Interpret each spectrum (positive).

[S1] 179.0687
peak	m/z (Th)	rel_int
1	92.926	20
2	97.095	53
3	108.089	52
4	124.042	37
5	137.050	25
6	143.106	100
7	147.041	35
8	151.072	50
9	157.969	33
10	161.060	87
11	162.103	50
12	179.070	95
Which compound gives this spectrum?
Ion formula probably C8H12NaO3+. This ion alone may not settle the call. Some main peaks are unassigned, so the spectrum may be mixed. RT = 93 s

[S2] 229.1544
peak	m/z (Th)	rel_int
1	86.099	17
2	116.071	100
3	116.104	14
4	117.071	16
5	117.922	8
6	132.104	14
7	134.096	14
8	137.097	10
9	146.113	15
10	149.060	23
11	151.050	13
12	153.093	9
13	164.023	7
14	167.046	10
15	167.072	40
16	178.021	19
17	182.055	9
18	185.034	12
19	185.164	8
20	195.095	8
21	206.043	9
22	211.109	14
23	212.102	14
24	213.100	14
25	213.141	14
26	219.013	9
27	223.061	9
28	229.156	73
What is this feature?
Ion formula probably C11H21N2O3+. This scan alone may not settle the call. Some main peaks are unassigned, so the spectrum may be mixed. RT = 100 s

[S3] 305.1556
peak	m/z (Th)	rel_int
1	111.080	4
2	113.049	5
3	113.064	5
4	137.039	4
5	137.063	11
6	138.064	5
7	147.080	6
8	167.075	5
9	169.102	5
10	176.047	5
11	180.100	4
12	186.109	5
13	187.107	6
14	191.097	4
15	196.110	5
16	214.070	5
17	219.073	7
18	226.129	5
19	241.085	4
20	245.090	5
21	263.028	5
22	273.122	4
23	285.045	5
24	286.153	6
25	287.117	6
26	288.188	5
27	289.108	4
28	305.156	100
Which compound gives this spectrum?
Ion formula probably C12H26NaO7+. This ion alone may not settle the call. RT = 127 s

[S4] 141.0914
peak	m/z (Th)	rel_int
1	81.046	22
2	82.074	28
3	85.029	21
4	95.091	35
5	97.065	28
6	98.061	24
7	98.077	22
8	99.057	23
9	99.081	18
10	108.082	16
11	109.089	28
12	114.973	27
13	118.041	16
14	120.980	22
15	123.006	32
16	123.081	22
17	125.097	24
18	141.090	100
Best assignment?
Ion formula probably C8H13O2+. RT = 110 s

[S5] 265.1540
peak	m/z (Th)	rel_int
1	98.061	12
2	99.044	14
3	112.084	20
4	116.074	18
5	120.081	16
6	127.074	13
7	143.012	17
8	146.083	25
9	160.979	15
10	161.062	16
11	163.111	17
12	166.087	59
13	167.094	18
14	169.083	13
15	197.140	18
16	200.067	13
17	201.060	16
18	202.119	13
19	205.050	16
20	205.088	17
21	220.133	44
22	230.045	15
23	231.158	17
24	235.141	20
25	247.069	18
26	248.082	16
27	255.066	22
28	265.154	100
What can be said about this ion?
Ion formula probably C14H21N2O3+. This scan alone may not settle the call. RT = 129 s

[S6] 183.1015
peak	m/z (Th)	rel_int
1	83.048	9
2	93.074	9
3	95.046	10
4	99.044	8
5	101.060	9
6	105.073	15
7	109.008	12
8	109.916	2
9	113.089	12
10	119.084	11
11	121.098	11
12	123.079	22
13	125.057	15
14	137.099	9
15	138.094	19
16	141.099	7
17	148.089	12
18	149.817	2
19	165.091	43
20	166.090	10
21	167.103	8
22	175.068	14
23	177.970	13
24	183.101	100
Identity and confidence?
C10H15O3+; most likely C10H14O3 as [M+H]+. No structure assigned. RT = 122 s

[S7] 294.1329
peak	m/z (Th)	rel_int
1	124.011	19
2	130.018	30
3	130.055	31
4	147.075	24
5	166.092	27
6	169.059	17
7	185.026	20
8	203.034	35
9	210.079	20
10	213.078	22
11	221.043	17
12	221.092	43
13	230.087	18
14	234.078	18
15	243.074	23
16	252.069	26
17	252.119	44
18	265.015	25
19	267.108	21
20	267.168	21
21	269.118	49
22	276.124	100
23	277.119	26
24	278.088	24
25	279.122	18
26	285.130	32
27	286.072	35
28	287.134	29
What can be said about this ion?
Ion formula probably C15H20NO5+. This scan alone may not settle the call. Some main peaks are unassigned, so the spectrum may be mixed. RT = 116 s

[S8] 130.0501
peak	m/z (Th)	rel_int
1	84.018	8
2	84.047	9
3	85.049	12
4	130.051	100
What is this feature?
Ion formula C5H8NO3+; adduct and structure open. RT = 119 s

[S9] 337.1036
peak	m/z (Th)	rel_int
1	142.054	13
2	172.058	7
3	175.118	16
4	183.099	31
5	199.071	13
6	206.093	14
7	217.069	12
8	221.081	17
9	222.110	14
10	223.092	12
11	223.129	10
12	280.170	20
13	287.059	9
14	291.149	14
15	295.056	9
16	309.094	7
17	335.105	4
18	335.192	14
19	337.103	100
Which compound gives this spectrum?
Ion formula probably C18H18NaO5+. This ion alone may not settle the call. RT = 92 s

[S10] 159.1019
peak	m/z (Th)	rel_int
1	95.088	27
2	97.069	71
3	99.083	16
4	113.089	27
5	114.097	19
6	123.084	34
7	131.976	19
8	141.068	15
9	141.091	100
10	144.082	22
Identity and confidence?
Ion formula probably C8H15O3+. This scan alone may not settle the call. Some main peaks are unassigned, so the spectrum may be mixed. RT = 101 s

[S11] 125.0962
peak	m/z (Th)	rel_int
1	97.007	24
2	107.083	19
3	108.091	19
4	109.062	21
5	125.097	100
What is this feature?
C8H13O+; most likely C8H12O as [M+H]+. No structure assigned. RT = 88 s

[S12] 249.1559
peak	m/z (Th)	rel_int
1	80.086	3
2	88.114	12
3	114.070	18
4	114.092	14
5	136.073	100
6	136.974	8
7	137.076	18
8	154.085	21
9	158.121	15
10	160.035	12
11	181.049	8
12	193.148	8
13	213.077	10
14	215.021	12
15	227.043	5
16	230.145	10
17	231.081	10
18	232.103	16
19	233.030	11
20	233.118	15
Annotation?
Ion formula C12H22N2NaO2+; adduct and structure open. This scan alone may not settle the call. RT = 87 s.
Peak formulas, by exact mass: 136.073 = C6H11NNaO+ (C6H11NO lost) | 114.092 = C6H12NO+ (C6H10NNaO lost) | 88.114 = C5H14N+ (C7H8NNaO2 lost)

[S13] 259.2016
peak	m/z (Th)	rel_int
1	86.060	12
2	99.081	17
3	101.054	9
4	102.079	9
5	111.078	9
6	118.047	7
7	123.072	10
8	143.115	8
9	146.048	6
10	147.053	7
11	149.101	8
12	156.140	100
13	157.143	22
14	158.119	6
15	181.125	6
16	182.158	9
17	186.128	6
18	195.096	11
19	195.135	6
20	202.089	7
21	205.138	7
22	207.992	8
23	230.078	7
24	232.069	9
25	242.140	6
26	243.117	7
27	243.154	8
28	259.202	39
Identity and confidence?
C13H27N2O3+; most likely C13H26N2O3 as [M+H]+. No structure assigned. This scan alone may not settle the call. RT = 130 s.
Peak formulas, by exact mass: 259.202 = precursor | 181.125 = C11H17O2+ (C2H10N2O lost) | 158.119 = C8H16NO2+ (C5H11NO lost) | 156.140 = C9H18NO+ (C4H9NO2 lost) | 99.081 = C6H11O+ (C7H16N2O2 lost) | 86.060 = C4H8NO+ (C9H19NO2 lost)

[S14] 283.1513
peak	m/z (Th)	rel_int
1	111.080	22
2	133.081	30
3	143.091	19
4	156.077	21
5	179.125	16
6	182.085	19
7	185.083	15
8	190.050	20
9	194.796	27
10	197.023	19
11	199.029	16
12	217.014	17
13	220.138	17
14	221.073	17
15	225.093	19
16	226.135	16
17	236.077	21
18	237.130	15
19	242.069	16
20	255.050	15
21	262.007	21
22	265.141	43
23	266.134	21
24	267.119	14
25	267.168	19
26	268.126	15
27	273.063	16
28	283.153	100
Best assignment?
Ion formula probably C15H23O5+. This scan alone may not settle the call. Some main peaks are unassigned, so the spectrum may be mixed. RT = 126 s

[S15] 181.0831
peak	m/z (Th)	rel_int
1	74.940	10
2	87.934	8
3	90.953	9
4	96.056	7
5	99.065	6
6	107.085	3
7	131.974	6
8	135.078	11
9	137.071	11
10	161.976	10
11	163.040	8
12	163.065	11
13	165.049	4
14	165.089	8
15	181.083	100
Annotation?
Ion formula C8H14NaO3+; adduct and structure open. This ion alone may not settle the call. RT = 101 s

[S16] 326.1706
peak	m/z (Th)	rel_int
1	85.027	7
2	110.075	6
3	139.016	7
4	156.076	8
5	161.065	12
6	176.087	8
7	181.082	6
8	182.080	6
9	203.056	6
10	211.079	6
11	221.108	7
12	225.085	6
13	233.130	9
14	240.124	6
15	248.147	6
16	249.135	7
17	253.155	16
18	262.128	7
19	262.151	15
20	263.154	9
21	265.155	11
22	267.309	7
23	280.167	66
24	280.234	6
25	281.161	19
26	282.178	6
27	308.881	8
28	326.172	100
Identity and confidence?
C15H24N3O5+; most likely C15H23N3O5 as [M+H]+. No structure assigned. Likely class: Carboxylic acids and derivatives. This scan alone may not settle the call. RT = 127 s.
Peak formulas, by exact mass: 326.172 = precursor | 280.167 = C14H22N3O3+ (CH2O2 lost) | 265.155 = C14H21N2O3+ (CH3NO2 lost) | 253.155 = C13H21N2O3+ (C2H3NO2 lost) | 248.147 = C11H22NO5+ (C4H2N2 lost) | 240.124 = C12H18NO4+ (C3H6N2O lost) | 233.130 = C13H17N2O2+ (C2H7NO3 lost) | 225.085 = C10H13N2O4+ (C5H11NO lost) | 182.080 = C9H12NO3+ (C6H12N2O2 lost) | 181.082 = C5H13N2O5+ (C10H11N lost) | 156.076 = C6H10N3O2+ (C9H14O3 lost)
Ranked candidates for C15H23N3O5 [M+H]+: O=C(O)CCCCCCCC(=O)NC(Cc1cnc[nH]1)C(=O)O (in silico), p=0.14 | none of these, p=0.86

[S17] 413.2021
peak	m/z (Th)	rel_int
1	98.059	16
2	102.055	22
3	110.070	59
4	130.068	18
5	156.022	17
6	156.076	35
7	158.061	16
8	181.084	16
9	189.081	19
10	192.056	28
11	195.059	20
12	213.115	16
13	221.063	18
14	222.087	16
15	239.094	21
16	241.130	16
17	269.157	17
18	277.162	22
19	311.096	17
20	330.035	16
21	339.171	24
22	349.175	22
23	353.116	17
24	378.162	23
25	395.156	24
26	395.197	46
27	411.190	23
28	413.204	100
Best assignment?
Low-mass fragments fit 102.055 C4H8NO2+. No formula scored well. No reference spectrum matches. RT = 107 s

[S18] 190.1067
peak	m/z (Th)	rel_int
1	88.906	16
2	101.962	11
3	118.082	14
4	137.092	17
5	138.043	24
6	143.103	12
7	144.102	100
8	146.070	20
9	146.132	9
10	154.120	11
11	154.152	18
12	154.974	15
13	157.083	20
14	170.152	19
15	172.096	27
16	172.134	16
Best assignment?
Ion formula C8H16NO4+; adduct and structure open. Some main peaks are unassigned, so the spectrum may be mixed. RT = 124 s

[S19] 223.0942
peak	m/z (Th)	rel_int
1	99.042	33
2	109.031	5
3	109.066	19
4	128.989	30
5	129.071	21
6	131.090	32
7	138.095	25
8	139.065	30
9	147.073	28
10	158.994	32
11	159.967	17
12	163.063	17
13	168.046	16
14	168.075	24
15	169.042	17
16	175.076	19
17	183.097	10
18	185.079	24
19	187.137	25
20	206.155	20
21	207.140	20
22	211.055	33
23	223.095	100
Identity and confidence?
Ion formula probably C10H16NaO4+. This ion alone may not settle the call. Some main peaks are unassigned, so the spectrum may be mixed. RT = 130 s

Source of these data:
Organism: Homo sapiens
Acquired on: maXis
This injection: time: Week 9; clinical group: healthy; method: reverse phase C18, positive ESI, Maxis Impact II; material: skin swab, armpit
Study: Lululemon clothes study
